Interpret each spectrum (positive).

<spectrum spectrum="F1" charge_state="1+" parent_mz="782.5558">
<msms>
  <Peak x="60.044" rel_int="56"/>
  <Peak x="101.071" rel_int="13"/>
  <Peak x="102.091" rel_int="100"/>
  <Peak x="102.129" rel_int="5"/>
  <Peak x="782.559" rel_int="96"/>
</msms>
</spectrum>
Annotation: Small ions: 101.071 C4H9N2O+, 60.044 C2H6NO+. RT 429 s.

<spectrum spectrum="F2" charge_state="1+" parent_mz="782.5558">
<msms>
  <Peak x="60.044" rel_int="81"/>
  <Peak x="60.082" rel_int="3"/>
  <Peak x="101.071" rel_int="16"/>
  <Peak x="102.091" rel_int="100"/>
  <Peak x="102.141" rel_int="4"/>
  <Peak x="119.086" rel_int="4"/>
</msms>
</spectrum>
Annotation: Small ions: 101.071 C4H9N2O+, 60.044 C2H6NO+. RT 429 s.

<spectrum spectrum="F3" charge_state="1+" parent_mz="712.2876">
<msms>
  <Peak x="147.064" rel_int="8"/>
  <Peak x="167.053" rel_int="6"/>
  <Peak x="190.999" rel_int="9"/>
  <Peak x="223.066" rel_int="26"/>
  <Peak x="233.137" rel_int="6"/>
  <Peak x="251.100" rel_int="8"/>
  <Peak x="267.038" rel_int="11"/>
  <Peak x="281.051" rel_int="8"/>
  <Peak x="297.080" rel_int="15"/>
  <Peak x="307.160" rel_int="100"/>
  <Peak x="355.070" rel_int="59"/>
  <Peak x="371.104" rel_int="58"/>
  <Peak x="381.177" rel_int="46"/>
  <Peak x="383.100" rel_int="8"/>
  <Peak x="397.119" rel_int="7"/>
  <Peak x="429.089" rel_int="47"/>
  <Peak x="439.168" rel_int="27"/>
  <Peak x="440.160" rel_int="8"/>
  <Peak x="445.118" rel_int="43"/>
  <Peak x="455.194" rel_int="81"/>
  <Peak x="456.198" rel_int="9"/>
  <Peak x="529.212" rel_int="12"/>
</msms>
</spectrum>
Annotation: Likely siloxane background ion. This scan alone may not settle the call. RT 431 s.

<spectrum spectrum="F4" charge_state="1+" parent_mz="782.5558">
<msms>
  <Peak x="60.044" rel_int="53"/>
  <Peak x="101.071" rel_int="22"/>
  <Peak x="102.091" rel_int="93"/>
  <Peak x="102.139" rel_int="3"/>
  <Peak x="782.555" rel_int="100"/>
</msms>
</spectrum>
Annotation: Small ions: 101.071 C4H9N2O+, 60.044 C2H6NO+. RT 432 s.

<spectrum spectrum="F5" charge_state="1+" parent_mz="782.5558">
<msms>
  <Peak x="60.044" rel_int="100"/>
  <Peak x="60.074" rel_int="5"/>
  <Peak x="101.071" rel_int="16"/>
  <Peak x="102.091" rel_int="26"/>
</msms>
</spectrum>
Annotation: Small ions: 101.071 C4H9N2O+, 60.044 C2H6NO+. RT 432 s.

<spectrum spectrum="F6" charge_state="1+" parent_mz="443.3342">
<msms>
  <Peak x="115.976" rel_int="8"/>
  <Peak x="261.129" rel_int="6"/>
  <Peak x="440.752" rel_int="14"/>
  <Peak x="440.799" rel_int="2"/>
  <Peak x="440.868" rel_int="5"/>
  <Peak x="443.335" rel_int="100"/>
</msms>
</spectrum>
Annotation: Tentative composition C23H48NaO6+. This scan alone may not settle the call. RT 436 s.

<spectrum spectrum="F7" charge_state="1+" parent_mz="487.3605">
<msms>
  <Peak x="43.928" rel_int="5"/>
  <Peak x="45.033" rel_int="19" label="C2H5O+"/>
  <Peak x="60.043" rel_int="14"/>
  <Peak x="241.268" rel_int="1"/>
  <Peak x="259.320" rel_int="2"/>
  <Peak x="305.158" rel_int="26" label="C12H26NaO7+"/>
  <Peak x="481.223" rel_int="3"/>
  <Peak x="487.361" rel_int="100" label="C25H52NaO7+ (precursor)"/>
</msms>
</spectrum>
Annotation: Likely formula C25H52O7 ([M+Na]+, ion C25H52NaO7+). This scan alone may not settle the call. RT 438 s.
Possible structures for C25H52O7 [M+Na]+ (probability): CCCCCCCCCCCCCOCCOCCOCCOCCOCCOCCO (0.35); CC(C)CCCCCCCCCCOCCOCCOCCOCCOCCOCCO (0.05); something else (0.60)

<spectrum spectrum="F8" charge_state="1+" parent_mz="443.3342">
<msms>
  <Peak x="45.034" rel_int="11" label="C2H5O+"/>
  <Peak x="73.028" rel_int="30" label="C3H5O2+"/>
  <Peak x="95.120" rel_int="3"/>
  <Peak x="241.266" rel_int="2"/>
  <Peak x="331.221" rel_int="1"/>
  <Peak x="443.332" rel_int="100" label="C23H48NaO6+ (precursor)"/>
</msms>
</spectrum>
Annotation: Tentative composition C23H48NaO6+. This scan alone may not settle the call. RT 440 s.
Possible structures for C23H48O6 [M+Na]+ (probability): 2-[2-[2-[2-(2-tridecoxyethoxy)ethoxy]ethoxy]ethoxy]ethanol, CCCCCCCCCCCCCOCCOCCOCCOCCOCCO (0.22); CC(C)CCCCCCCCCCOCCOCCOCCOCCOCCO (0.04); CCCCCCCCCC(CCC)OCCOCCOCCOCCOCCO (0.04); something else (0.70)

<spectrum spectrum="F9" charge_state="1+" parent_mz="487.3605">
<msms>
  <Peak x="45.020" rel_int="2"/>
  <Peak x="89.059" rel_int="12"/>
  <Peak x="305.156" rel_int="23" label="C12H26NaO7+"/>
  <Peak x="305.239" rel_int="1"/>
  <Peak x="487.360" rel_int="100" label="C25H52NaO7+ (precursor)"/>
</msms>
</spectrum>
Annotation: Tentative composition C25H52NaO7+. RT 440 s.
Possible structures for C25H52O7 [M+Na]+ (probability): CCCCCCCCCCCCCOCCOCCOCCOCCOCCOCCO (0.46); something else (0.54)

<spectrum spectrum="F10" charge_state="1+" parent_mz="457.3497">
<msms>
  <Peak x="60.044" rel_int="30"/>
  <Peak x="60.074" rel_int="3"/>
  <Peak x="119.050" rel_int="31" label="C8H7O+"/>
  <Peak x="119.105" rel_int="1"/>
  <Peak x="261.130" rel_int="29" label="C10H22NaO6+"/>
  <Peak x="285.349" rel_int="3"/>
  <Peak x="369.694" rel_int="2"/>
  <Peak x="399.269" rel_int="22" label="C20H40NaO6+ loss of C4H10"/>
  <Peak x="457.350" rel_int="100" label="C24H50NaO6+ (precursor)"/>
</msms>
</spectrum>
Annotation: Tentative composition C24H50NaO6+. This scan alone may not settle the call. RT 441 s.
Possible structures for C24H50O6 [M+Na]+ (probability): CCCCCCCCCCCCCCOCCOCCOCCOCCOCCO (0.25); something else (0.75)

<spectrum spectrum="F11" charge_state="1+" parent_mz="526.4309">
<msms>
  <Peak x="45.033" rel_int="10" label="C2H5O+"/>
  <Peak x="117.091" rel_int="3" label="C6H13O2+"/>
  <Peak x="133.085" rel_int="7"/>
  <Peak x="210.816" rel_int="3"/>
  <Peak x="249.169" rel_int="3" label="C12H25O5+"/>
  <Peak x="283.174" rel_int="6" label="C12H27O7+"/>
  <Peak x="327.201" rel_int="39" label="C14H31O8+"/>
  <Peak x="327.252" rel_int="2"/>
  <Peak x="327.286" rel_int="1"/>
  <Peak x="389.345" rel_int="3"/>
  <Peak x="417.257" rel_int="2"/>
  <Peak x="453.136" rel_int="2"/>
  <Peak x="465.378" rel_int="9" label="C25H53O7+ loss of C2H7NO"/>
  <Peak x="509.407" rel_int="12" label="C27H57O8+ loss of NH3"/>
  <Peak x="510.376" rel_int="2"/>
  <Peak x="526.430" rel_int="100" label="C27H60NO8+ (precursor)"/>
</msms>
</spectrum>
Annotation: Likely formula C27H56O8 ([M+NH4]+, ion C27H60NO8+). Class: Organooxygen compounds. This scan alone may not settle the call. RT 444 s.

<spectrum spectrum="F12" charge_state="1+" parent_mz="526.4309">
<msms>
  <Peak x="45.033" rel_int="71" label="C2H5O+"/>
  <Peak x="57.070" rel_int="18" label="C4H9+"/>
  <Peak x="71.085" rel_int="29" label="C5H11+"/>
  <Peak x="87.045" rel_int="6" label="C4H7O2+"/>
  <Peak x="89.059" rel_int="100"/>
  <Peak x="89.110" rel_int="4"/>
  <Peak x="90.062" rel_int="14"/>
  <Peak x="133.088" rel_int="6"/>
  <Peak x="251.170" rel_int="5"/>
  <Peak x="444.235" rel_int="10"/>
  <Peak x="526.432" rel_int="18" label="C27H60NO8+ (precursor)"/>
</msms>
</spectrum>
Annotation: Likely formula C27H56O8 ([M+NH4]+, ion C27H60NO8+). Class: Organooxygen compounds. RT 445 s.
Possible structures for C27H56O8 [M+NH4]+ (probability): CCCCCCCCCCCCCOCCOCCOCCOCCOCCOCCOCCO (0.14); CC(C)CCCCCCCCCCOCCOCCOCCOCCOCCOCCOCCO (0.04); something else (0.82)

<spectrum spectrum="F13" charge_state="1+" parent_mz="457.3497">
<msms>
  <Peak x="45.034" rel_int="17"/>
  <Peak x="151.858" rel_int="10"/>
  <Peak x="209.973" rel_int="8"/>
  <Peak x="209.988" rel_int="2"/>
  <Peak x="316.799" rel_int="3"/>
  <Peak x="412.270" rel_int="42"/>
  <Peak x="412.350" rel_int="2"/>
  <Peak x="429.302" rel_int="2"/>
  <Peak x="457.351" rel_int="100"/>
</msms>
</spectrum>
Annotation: Tentative composition C24H50NaO6+. This scan alone may not settle the call. RT 445 s.

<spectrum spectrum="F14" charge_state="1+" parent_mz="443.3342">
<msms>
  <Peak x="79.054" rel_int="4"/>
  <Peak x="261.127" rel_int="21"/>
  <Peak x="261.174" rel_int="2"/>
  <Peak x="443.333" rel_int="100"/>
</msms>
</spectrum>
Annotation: Tentative composition C23H48NaO6+. This scan alone may not settle the call. RT 446 s.

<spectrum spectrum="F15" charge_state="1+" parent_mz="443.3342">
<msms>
  <Peak x="45.033" rel_int="54" label="C2H5O+"/>
  <Peak x="45.064" rel_int="3"/>
  <Peak x="235.899" rel_int="3"/>
  <Peak x="443.335" rel_int="100" label="C23H48NaO6+ (precursor)"/>
</msms>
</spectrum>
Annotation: Tentative composition C23H48NaO6+. This scan alone may not settle the call. RT 448 s.
Possible structures for C23H48O6 [M+Na]+ (probability): 2-[2-[2-[2-(2-tridecoxyethoxy)ethoxy]ethoxy]ethoxy]ethanol, CCCCCCCCCCCCCOCCOCCOCCOCCOCCO (0.17); something else (0.83)

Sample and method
Run type: blank
Dataset: Thapsia Chemical Defense
Accession: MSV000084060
